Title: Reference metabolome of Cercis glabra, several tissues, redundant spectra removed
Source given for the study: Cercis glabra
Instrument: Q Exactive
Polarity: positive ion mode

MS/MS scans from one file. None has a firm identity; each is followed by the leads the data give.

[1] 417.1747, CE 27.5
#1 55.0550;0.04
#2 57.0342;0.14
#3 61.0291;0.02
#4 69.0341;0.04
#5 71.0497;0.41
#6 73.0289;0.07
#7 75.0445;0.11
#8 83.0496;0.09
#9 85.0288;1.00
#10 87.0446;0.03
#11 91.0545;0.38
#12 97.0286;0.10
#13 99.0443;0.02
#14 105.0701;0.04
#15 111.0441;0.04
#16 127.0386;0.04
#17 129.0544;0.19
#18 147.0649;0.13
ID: Tentatively CC1OC(OC2C(OCc3ccccc3)OC(CO)C(O)C2O)C(O)C(O)C1O or a related isomer (C19H28O10, [M+H]+).
Peaks:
m/z 147.0649 C6H11O4+
m/z 129.0544 C6H9O3+
m/z 127.0386 C6H7O3+
m/z 105.0701 C8H9+
m/z 97.0286 C5H5O2+
m/z 91.0545 C7H7+
m/z 85.0288 C4H5O2+
m/z 83.0496 C5H7O+
m/z 75.0445 C3H7O2+
m/z 73.0289 C3H5O2+
m/z 71.0497 C4H7O+
m/z 69.0341 C4H5O+
m/z 57.0342 C3H5O+

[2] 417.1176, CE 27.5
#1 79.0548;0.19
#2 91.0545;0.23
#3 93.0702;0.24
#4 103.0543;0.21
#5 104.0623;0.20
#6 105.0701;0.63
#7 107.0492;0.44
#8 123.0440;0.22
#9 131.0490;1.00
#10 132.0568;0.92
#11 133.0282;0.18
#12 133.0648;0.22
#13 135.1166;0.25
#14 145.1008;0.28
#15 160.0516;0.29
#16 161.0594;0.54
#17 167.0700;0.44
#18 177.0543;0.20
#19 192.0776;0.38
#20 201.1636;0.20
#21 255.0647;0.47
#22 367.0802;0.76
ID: Tentatively Cleomiscosin C, COc1cc(C2Oc3c(OC)cc4ccc(=O)oc4c3OC2CO)cc(OC)c1O or a related isomer (C21H20O9, [M+H]+). Class: Coumarinolignans.
Peaks:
m/z 367.0802 C20H15O7+ loss of CH6O2
m/z 255.0647 C15H11O4+
m/z 192.0776 C11H12O3+•
m/z 177.0543 C10H9O3+
m/z 167.0700 C9H11O3+
m/z 161.0594 C10H9O2+
m/z 160.0516 C10H8O2+•
m/z 145.1008 C11H13+
m/z 135.1166 C10H15+
m/z 133.0648 C9H9O+
m/z 133.0282 C8H5O2+
m/z 132.0568 C9H8O+•
m/z 131.0490 C9H7O+
m/z 123.0440 C7H7O2+
m/z 107.0492 C7H7O+
m/z 105.0701 C8H9+
m/z 104.0623 C8H8+•
m/z 103.0543 C8H7+
m/z 93.0702 C7H9+
m/z 91.0545 C7H7+
m/z 79.0548 C6H7+
Candidates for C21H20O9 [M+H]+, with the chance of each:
Cleomiscosin C, COc1cc(C2Oc3c(OC)cc4ccc(=O)oc4c3OC2CO)cc(OC)c1O: 0.43
Clemiscosin D, COc1cc(C2Oc3c(c(OC)cc4ccc(=O)oc34)OC2CO)cc(OC)c1O: 0.20
COc1cc2ccc(=O)oc2c2c1OC(CO)C(c1ccc(O)c(OC)c1OC)O2: 0.03
something else: 0.34

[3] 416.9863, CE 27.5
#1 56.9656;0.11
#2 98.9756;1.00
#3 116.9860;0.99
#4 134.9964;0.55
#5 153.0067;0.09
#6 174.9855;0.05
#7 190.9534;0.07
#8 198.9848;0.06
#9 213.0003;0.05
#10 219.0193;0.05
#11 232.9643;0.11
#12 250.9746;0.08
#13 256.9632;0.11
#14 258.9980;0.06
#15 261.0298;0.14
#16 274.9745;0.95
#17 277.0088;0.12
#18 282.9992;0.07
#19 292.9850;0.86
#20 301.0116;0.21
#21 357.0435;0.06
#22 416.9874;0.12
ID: Reads as calcium adduct ion (CaC15H9N2O10+).

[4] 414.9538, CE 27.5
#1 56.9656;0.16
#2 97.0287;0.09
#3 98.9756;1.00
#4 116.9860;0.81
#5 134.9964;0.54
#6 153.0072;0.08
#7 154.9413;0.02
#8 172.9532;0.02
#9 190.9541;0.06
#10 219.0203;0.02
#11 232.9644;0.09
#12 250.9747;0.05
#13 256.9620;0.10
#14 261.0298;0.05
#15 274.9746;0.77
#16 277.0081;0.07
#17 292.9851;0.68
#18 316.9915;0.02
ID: Reads as inorganic or metal-containing ion.

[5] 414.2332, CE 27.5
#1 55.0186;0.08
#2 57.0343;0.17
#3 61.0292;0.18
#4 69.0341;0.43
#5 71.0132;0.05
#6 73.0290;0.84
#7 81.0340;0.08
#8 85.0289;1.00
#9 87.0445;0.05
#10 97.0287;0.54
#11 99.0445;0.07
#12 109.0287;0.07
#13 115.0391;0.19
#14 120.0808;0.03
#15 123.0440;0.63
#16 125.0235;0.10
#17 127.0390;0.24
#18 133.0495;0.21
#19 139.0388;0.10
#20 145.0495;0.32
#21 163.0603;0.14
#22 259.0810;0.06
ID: Tentatively hexyl 6-O-pentopyranosylhexopyranoside, CCCCCCOC1OC(COC2OCC(O)C(O)C2O)C(O)C(O)C1O or a related isomer (C17H32O10, [M+NH4]+). Class: Fatty Acyls.
Peaks:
m/z 163.0603 C6H11O5+
m/z 145.0495 C6H9O4+
m/z 139.0388 C7H7O3+
m/z 133.0495 C5H9O4+
m/z 127.0390 C6H7O3+
m/z 125.0235 C6H5O3+
m/z 123.0440 C7H7O2+
m/z 115.0391 C5H7O3+
m/z 109.0287 C6H5O2+
m/z 99.0445 C5H7O2+
m/z 97.0287 C5H5O2+
m/z 87.0445 C4H7O2+
m/z 85.0289 C4H5O2+
m/z 81.0340 C5H5O+
m/z 73.0290 C3H5O2+
m/z 71.0132 C3H3O2+
m/z 69.0341 C4H5O+
m/z 61.0292 C2H5O2+
m/z 57.0343 C3H5O+
m/z 55.0186 C3H3O+
Candidates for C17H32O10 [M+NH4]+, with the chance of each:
hexyl 6-O-pentopyranosylhexopyranoside, CCCCCCOC1OC(COC2OCC(O)C(O)C2O)C(O)C(O)C1O: 0.60
1-Hexanol arabinosylglucoside, CCCCCCOC1OC(COC2OC(CO)C(O)C2O)C(O)C(O)C1O: 0.03
something else: 0.37

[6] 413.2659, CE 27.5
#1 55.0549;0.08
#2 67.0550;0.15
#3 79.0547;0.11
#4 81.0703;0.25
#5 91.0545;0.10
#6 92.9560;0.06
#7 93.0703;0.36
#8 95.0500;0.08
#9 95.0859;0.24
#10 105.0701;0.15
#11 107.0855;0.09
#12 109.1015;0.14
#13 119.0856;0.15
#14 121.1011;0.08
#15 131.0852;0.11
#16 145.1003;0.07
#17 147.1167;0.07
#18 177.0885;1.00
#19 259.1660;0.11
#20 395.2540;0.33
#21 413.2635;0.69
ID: By mass alone: 147.1167 C11H15+, 131.0852 C10H11+, 121.1011 C9H13+, 119.0856 C9H11+, 109.1015 C8H13+, 107.0855 C8H11+, 105.0701 C8H9+, 95.0859 C7H11+, 93.0703 C7H9+, 91.0545 C7H7+, 81.0703 C6H9+, 79.0547 C6H7+, 55.0549 C4H7+. No formula scored well. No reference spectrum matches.

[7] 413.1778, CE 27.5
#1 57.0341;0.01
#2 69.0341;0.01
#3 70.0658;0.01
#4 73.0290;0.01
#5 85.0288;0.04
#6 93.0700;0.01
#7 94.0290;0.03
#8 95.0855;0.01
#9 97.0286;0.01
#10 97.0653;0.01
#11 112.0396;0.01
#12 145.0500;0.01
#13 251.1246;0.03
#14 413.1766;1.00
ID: Mass differences fit C6H10O5 to 251.1246. By mass alone: 112.0396 C5H6NO2+, 97.0653 C6H9O+, 97.0286 C5H5O2+, 95.0855 C7H11+, 94.0290 C5H4NO+, 93.0700 C7H9+, 85.0288 C4H5O2+, 73.0290 C3H5O2+, 70.0658 C4H8N+, 69.0341 C4H5O+, 57.0341 C3H5O+. Possible markers: 70.0658 (proline immonium). Formula candidates: C15H29N2O11+ (score 0.09, explains 100%). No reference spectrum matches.

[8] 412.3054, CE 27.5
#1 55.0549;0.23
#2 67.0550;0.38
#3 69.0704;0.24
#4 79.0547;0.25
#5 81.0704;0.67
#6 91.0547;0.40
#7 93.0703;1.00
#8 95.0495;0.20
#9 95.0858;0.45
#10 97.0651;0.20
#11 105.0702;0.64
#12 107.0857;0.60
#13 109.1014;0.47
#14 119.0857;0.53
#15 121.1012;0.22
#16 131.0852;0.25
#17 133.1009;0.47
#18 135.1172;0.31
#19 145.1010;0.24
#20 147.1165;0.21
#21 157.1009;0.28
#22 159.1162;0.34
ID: Likely formula C23H38O5 ([M+NH4]+, ion C23H42NO5+).
Peaks:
m/z 159.1162 C12H15+
m/z 157.1009 C12H13+
m/z 147.1165 C11H15+
m/z 145.1010 C11H13+
m/z 135.1172 C10H15+
m/z 133.1009 C10H13+
m/z 131.0852 C10H11+
m/z 121.1012 C9H13+
m/z 119.0857 C9H11+
m/z 109.1014 C8H13+
m/z 107.0857 C8H11+
m/z 105.0702 C8H9+
m/z 97.0651 C6H9O+
m/z 95.0858 C7H11+
m/z 95.0495 C6H7O+
m/z 93.0703 C7H9+
m/z 91.0547 C7H7+
m/z 81.0704 C6H9+
m/z 79.0547 C6H7+
m/z 69.0704 C5H9+
m/z 67.0550 C5H7+
m/z 55.0549 C4H7+

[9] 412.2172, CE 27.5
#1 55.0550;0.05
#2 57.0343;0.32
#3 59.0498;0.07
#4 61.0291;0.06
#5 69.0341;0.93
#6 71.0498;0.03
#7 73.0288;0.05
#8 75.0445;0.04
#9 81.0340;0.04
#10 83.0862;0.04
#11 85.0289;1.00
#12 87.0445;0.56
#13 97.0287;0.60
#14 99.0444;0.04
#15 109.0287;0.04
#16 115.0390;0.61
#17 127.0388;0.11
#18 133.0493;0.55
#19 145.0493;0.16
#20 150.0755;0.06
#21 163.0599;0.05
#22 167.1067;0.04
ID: Tentatively CC(C)=CCCOC1OC(COC2OCC(O)(CO)C2O)C(O)C(O)C1O or a related isomer (C17H30O10, [M+NH4]+).
Peaks:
m/z 167.1067 C10H15O2+
m/z 163.0599 C6H11O5+
m/z 150.0755 C5H12NO4+
m/z 145.0493 C6H9O4+
m/z 133.0493 C5H9O4+
m/z 127.0388 C6H7O3+
m/z 115.0390 C5H7O3+
m/z 109.0287 C6H5O2+
m/z 97.0287 C5H5O2+
m/z 87.0445 C4H7O2+
m/z 85.0289 C4H5O2+
m/z 83.0862 C6H11+
m/z 81.0340 C5H5O+
m/z 75.0445 C3H7O2+
m/z 73.0288 C3H5O2+
m/z 69.0341 C4H5O+
m/z 61.0291 C2H5O2+
m/z 59.0498 C3H7O+
m/z 57.0343 C3H5O+
m/z 55.0550 C4H7+

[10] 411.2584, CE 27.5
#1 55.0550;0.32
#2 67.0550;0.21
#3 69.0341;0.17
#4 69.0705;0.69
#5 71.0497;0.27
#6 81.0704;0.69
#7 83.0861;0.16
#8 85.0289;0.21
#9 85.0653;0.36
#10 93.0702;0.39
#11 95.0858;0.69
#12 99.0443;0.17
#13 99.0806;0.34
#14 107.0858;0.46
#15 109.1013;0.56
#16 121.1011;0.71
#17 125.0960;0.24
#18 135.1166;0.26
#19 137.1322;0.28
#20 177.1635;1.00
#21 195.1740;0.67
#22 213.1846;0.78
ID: By mass alone: 137.1322 C10H17+, 135.1166 C10H15+, 125.0960 C8H13O+, 121.1011 C9H13+, 109.1013 C8H13+, 107.0858 C8H11+, 99.0806 C6H11O+, 99.0443 C5H7O2+, 95.0858 C7H11+, 93.0702 C7H9+, 85.0653 C5H9O+, 85.0289 C4H5O2+, 83.0861 C6H11+, 81.0704 C6H9+, 71.0497 C4H7O+, 69.0705 C5H9+, 69.0341 C4H5O+, 67.0550 C5H7+. No formula scored well. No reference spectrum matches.

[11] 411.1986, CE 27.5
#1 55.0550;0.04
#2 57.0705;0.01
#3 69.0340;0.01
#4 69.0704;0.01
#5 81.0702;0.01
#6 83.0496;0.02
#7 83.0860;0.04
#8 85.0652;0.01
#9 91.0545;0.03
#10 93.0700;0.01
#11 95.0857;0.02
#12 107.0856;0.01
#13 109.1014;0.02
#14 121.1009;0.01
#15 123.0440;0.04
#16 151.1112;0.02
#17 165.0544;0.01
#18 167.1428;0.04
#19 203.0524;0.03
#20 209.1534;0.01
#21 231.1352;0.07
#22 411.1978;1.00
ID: Ion formula probably C19H32NaO8+.
Peaks:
m/z 411.1978 precursor
m/z 231.1352 C13H20NaO2+
m/z 209.1534 C13H21O2+
m/z 203.0524 C6H12NaO6+
m/z 167.1428 C11H19O+
m/z 165.0544 C9H9O3+
m/z 151.1112 C10H15O+
m/z 123.0440 C7H7O2+
m/z 121.1009 C9H13+
m/z 109.1014 C8H13+
m/z 107.0856 C8H11+
m/z 95.0857 C7H11+
m/z 93.0700 C7H9+
m/z 91.0545 C7H7+
m/z 85.0652 C5H9O+
m/z 83.0860 C6H11+
m/z 83.0496 C5H7O+
m/z 81.0702 C6H9+
m/z 69.0704 C5H9+
m/z 69.0340 C4H5O+
m/z 57.0705 C4H9+
m/z 55.0550 C4H7+

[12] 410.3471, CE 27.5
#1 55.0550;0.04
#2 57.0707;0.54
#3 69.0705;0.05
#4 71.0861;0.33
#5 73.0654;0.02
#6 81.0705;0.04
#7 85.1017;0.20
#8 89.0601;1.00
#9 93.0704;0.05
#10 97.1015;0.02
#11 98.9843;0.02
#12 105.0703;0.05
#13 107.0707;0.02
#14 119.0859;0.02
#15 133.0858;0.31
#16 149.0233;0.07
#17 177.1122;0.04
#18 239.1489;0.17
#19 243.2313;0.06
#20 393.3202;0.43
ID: Tentatively 2-[2-[2-[2-(2-undecoxyethoxy)ethoxy]ethoxy]ethoxy]ethanol, CCCCCCCCCCCOCCOCCOCCOCCOCCO or a related isomer (C21H44O6, [M+NH4]+).
Peaks:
m/z 393.3202 C21H45O6+ loss of NH3
m/z 239.1489 C10H23O6+
m/z 105.0703 C8H9+
m/z 93.0704 C7H9+
m/z 85.1017 C6H13+
m/z 81.0705 C6H9+
m/z 71.0861 C5H11+
m/z 69.0705 C5H9+
m/z 57.0707 C4H9+
m/z 55.0550 C4H7+
Candidates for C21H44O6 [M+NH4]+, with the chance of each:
2-[2-[2-[2-(2-undecoxyethoxy)ethoxy]ethoxy]ethoxy]ethanol, CCCCCCCCCCCOCCOCCOCCOCCOCCO: 0.56
CC(C)CCCCCCCCOCCOCCOCCOCCOCCO: 0.06
CCCCCCCC(C)CCOCCOCCOCCOCCOCCO: 0.05
CCC(C)CCCCCCCOCCOCCOCCOCCOCCO: 0.05
something else: 0.28

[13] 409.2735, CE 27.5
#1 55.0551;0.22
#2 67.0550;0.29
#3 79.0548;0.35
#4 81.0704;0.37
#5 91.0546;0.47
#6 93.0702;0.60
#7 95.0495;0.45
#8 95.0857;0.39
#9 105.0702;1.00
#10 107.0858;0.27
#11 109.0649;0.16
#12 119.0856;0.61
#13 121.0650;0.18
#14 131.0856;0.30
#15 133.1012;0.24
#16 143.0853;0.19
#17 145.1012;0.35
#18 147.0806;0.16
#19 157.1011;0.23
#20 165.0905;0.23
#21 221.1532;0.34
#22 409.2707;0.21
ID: Likely formula C27H36O3 ([M+H]+, ion C27H37O3+).
Peaks:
m/z 409.2707 precursor
m/z 221.1532 C14H21O2+
m/z 165.0905 C10H13O2+
m/z 157.1011 C12H13+
m/z 147.0806 C10H11O+
m/z 145.1012 C11H13+
m/z 143.0853 C11H11+
m/z 133.1012 C10H13+
m/z 131.0856 C10H11+
m/z 121.0650 C8H9O+
m/z 119.0856 C9H11+
m/z 109.0649 C7H9O+
m/z 107.0858 C8H11+
m/z 105.0702 C8H9+
m/z 95.0857 C7H11+
m/z 95.0495 C6H7O+
m/z 93.0702 C7H9+
m/z 91.0546 C7H7+
m/z 81.0704 C6H9+
m/z 79.0548 C6H7+
m/z 67.0550 C5H7+
m/z 55.0551 C4H7+
Candidates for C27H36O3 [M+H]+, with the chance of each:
Apo-10'-violaxanthal, CC(C=CC=O)=CC=CC=C(C)C=CC=C(C)C=CC12OC1(C)CC(O)CC2(C)C: 0.23
CC(C=CC=O)=CC=CC=C(C)C=CC=C(C)C1C=C2C(C)(C)CC(O)CC2(C)O1 (in silico): 0.05
CC(=O)CCCC(C)(C)C(=O)C=CC(C)=CC=CC(C)=CC=CC=C(C)C=CC=O: 0.03
something else: 0.69

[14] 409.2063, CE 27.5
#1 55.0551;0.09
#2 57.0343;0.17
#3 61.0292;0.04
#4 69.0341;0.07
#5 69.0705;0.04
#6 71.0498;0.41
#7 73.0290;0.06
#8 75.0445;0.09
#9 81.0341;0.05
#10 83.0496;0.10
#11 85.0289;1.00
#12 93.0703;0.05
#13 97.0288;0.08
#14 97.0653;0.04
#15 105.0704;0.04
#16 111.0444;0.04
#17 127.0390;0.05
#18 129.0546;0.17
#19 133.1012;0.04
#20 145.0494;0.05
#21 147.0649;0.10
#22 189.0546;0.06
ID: Likely formula C18H32O10 ([M+H]+, ion C18H33O10+). Class: Fatty Acyls.
Peaks:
m/z 189.0546 C11H9O3+
m/z 147.0649 C6H11O4+
m/z 145.0494 C6H9O4+
m/z 133.1012 C10H13+
m/z 129.0546 C6H9O3+
m/z 127.0390 C6H7O3+
m/z 111.0444 C6H7O2+
m/z 97.0288 C5H5O2+
m/z 93.0703 C7H9+
m/z 85.0289 C4H5O2+
m/z 83.0496 C5H7O+
m/z 81.0341 C5H5O+
m/z 75.0445 C3H7O2+
m/z 73.0290 C3H5O2+
m/z 71.0498 C4H7O+
m/z 69.0705 C5H9+
m/z 69.0341 C4H5O+
m/z 57.0343 C3H5O+
m/z 55.0551 C4H7+
Candidates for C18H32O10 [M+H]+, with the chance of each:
CCC=CCCOC1OC(COC2OC(C)C(O)C(O)C2O)C(O)C(O)C1O: 0.15
something else: 0.85

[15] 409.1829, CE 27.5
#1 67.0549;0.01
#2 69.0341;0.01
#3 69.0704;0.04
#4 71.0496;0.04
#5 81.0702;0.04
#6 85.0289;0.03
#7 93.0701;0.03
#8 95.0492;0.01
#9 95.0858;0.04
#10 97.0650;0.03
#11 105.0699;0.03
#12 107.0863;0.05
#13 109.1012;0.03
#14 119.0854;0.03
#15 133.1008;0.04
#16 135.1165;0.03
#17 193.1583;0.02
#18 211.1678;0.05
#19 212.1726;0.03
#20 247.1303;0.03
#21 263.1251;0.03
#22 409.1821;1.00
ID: Mass differences fit C6H10O4 to 263.1251, C6H10O5 to 247.1303. By mass alone: 135.1165 C10H15+, 133.1008 C10H13+, 119.0854 C9H11+, 109.1012 C8H13+, 107.0863 C8H11+, 105.0699 C8H9+, 97.0650 C6H9O+, 95.0858 C7H11+, 95.0492 C6H7O+, 93.0701 C7H9+, 85.0289 C4H5O2+, 81.0702 C6H9+, 71.0496 C4H7O+, 69.0704 C5H9+, 69.0341 C4H5O+, 67.0549 C5H7+. No formula scored well. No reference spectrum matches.

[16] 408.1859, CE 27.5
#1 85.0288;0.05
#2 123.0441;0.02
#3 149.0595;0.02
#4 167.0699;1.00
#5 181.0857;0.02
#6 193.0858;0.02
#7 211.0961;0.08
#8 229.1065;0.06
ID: Tentatively COc1cc(CC(O)CO)cc(OC)c1OC1OC(CO)C(O)C(O)C1O or a related isomer (C17H26O10, [M+NH4]+).
Peaks:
m/z 229.1065 C11H17O5+
m/z 211.0961 C11H15O4+
m/z 167.0699 C9H11O3+
m/z 85.0288 C4H5O2+
Candidates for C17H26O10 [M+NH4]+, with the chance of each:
COc1cc(CC(O)CO)cc(OC)c1OC1OC(CO)C(O)C(O)C1O: 0.52
Todatriol glucoside, COc1cc(CC(O)COC2OC(CO)C(O)C(O)C2O)cc(O)c1OC: 0.10
COc1cc(CC(O)COC2OC(CO)C(O)C(O)C2O)cc(OC)c1O: 0.06
something else: 0.32

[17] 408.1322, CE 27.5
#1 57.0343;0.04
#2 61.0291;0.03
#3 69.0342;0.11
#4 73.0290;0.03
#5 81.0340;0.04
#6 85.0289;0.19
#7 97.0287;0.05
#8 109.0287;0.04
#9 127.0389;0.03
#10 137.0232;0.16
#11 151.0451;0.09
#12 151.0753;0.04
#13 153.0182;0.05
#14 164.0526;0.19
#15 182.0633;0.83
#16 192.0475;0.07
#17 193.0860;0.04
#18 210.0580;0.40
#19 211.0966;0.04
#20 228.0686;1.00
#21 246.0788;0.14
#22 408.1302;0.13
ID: Ion formula probably C16H26NO9S+.
Peaks:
m/z 408.1302 precursor
m/z 246.0788 C10H16NO4S+
m/z 228.0686 C10H14NO3S+
m/z 211.0966 C11H15O4+
m/z 210.0580 C10H12NO2S+
m/z 192.0475 C10H10NOS+
m/z 182.0633 C9H12NOS+
m/z 164.0526 C9H10NS+
m/z 153.0182 C7H5O4+
m/z 151.0753 C9H11O2+
m/z 137.0232 C7H5O3+
m/z 109.0287 C6H5O2+
m/z 97.0287 C5H5O2+
m/z 85.0289 C4H5O2+
m/z 81.0340 C5H5O+
m/z 69.0342 C4H5O+

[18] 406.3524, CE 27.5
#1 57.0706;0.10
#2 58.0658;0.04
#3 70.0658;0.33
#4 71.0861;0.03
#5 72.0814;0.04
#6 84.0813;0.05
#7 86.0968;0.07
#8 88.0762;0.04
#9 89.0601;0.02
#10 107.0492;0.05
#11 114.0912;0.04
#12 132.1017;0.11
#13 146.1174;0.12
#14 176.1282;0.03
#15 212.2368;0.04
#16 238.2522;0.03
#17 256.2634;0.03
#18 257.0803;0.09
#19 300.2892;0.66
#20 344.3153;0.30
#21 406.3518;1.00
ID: Tentatively CCCCCCCCCCCCN(CCOCCO)CCOCCOCCO or a related isomer (C22H47NO5, [M+H]+).
Peaks:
m/z 406.3518 precursor
m/z 344.3153 C20H42NO3+ loss of C2H6O2
m/z 300.2892 C18H38NO2+
m/z 256.2634 C16H34NO+
m/z 212.2368 C14H30N+
m/z 176.1282 C8H18NO3+
m/z 146.1174 C7H16NO2+
m/z 132.1017 C6H14NO2+
m/z 114.0912 C6H12NO+
m/z 107.0492 C7H7O+
m/z 88.0762 C4H10NO+
m/z 86.0968 C5H12N+
m/z 84.0813 C5H10N+
m/z 72.0814 C4H10N+
m/z 71.0861 C5H11+
m/z 70.0658 C4H8N+
m/z 58.0658 C3H8N+
m/z 57.0706 C4H9+
Candidates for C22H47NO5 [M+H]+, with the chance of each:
CCCCCCCCCCCCN(CCOCCO)CCOCCOCCO: 0.69
CCCCCCCCCCCCN(CCO)CCOCCOCCOCCO: 0.03
something else: 0.28

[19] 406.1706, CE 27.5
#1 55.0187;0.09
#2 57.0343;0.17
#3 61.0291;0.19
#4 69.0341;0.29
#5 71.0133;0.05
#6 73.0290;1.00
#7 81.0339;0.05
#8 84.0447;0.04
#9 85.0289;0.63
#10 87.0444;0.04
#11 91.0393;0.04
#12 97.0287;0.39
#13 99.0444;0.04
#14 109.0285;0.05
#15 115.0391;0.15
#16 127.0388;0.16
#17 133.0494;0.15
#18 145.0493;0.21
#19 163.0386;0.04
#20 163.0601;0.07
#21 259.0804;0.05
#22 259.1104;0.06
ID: Tentatively OC1COC(OCC2OC(Oc3ccccc3)C(O)C(O)C2O)C(O)C1O or a related isomer (C17H24O10, [M+NH4]+).
Peaks:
m/z 259.0804 C11H15O7+
m/z 163.0601 C6H11O5+
m/z 145.0493 C6H9O4+
m/z 133.0494 C5H9O4+
m/z 127.0388 C6H7O3+
m/z 115.0391 C5H7O3+
m/z 109.0285 C6H5O2+
m/z 99.0444 C5H7O2+
m/z 97.0287 C5H5O2+
m/z 87.0444 C4H7O2+
m/z 85.0289 C4H5O2+
m/z 81.0339 C5H5O+
m/z 73.0290 C3H5O2+
m/z 71.0133 C3H3O2+
m/z 69.0341 C4H5O+
m/z 61.0291 C2H5O2+
m/z 57.0343 C3H5O+
m/z 55.0187 C3H3O+
Candidates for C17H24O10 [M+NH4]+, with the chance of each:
OC1COC(OCC2OC(Oc3ccccc3)C(O)C(O)C2O)C(O)C1O: 0.50
OCC1OC(Oc2ccccc2)C(O)C(O)C1OC1OCC(O)C(O)C1O: 0.08
OCC1OC(OCC2OC(Oc3ccccc3)C(O)C(O)C2O)C(O)C1O: 0.06
something else: 0.36

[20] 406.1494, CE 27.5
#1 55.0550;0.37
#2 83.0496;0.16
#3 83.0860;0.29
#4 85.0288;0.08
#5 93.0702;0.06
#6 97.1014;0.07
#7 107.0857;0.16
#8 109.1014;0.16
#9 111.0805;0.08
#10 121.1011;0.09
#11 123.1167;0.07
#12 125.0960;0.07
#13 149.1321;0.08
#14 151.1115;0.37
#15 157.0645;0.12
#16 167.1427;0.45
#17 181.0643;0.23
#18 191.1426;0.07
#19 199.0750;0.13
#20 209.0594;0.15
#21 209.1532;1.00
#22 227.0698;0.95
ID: Ion formula probably C20H24NO8+.
Peaks:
m/z 227.0698 C14H11O3+
m/z 209.0594 C14H9O2+
m/z 199.0750 C13H11O2+
m/z 191.1426 C13H19O+
m/z 181.0643 C13H9O+
m/z 167.1427 C11H19O+
m/z 157.0645 C11H9O+
m/z 151.1115 C10H15O+
m/z 149.1321 C11H17+
m/z 125.0960 C8H13O+
m/z 123.1167 C9H15+
m/z 121.1011 C9H13+
m/z 111.0805 C7H11O+
m/z 109.1014 C8H13+
m/z 107.0857 C8H11+
m/z 97.1014 C7H13+
m/z 93.0702 C7H9+
m/z 85.0288 C4H5O2+
m/z 83.0860 C6H11+
m/z 83.0496 C5H7O+
m/z 55.0550 C4H7+
Candidates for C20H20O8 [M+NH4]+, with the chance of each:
Cc1c(OC2OC(CO)C(O)C(O)C2O)ccc2c1oc(=O)c1ccccc12: 0.10
something else: 0.90

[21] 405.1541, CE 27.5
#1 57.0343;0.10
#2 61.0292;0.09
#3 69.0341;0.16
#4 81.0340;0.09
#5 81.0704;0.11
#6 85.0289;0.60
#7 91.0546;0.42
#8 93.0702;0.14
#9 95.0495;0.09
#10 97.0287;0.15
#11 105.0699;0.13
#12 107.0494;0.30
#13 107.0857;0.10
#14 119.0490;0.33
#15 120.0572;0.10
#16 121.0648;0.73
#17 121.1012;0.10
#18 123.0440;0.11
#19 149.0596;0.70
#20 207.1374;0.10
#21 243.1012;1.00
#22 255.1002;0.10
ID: Likely Desoxyrhaponticin, COc1ccc(C=Cc2cc(O)cc(OC3OC(CO)C(O)C(O)C3O)c2)cc1 or a close isomer (C21H24O8, [M+H]+).
Peaks:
m/z 243.1012 C15H15O3+
m/z 207.1374 C13H19O2+
m/z 149.0596 C9H9O2+
m/z 123.0440 C7H7O2+
m/z 121.1012 C9H13+
m/z 121.0648 C8H9O+
m/z 120.0572 C8H8O+•
m/z 119.0490 C8H7O+
m/z 107.0857 C8H11+
m/z 107.0494 C7H7O+
m/z 105.0699 C8H9+
m/z 97.0287 C5H5O2+
m/z 95.0495 C6H7O+
m/z 93.0702 C7H9+
m/z 91.0546 C7H7+
m/z 85.0289 C4H5O2+
m/z 81.0704 C6H9+
m/z 81.0340 C5H5O+
m/z 69.0341 C4H5O+
m/z 61.0292 C2H5O2+
m/z 57.0343 C3H5O+

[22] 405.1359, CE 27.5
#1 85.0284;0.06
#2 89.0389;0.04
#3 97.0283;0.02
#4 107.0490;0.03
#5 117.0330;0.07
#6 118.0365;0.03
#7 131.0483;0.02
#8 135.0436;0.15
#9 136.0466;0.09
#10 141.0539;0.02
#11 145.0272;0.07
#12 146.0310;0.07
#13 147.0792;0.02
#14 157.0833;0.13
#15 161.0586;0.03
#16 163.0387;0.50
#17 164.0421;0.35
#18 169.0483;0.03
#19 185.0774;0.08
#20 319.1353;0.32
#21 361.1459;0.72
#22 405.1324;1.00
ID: Mass differences fit CO2 to 361.1459, C3H2O3 to 319.1353. By mass alone: 85.0284 C4H5O2+. No formula scored well. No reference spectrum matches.
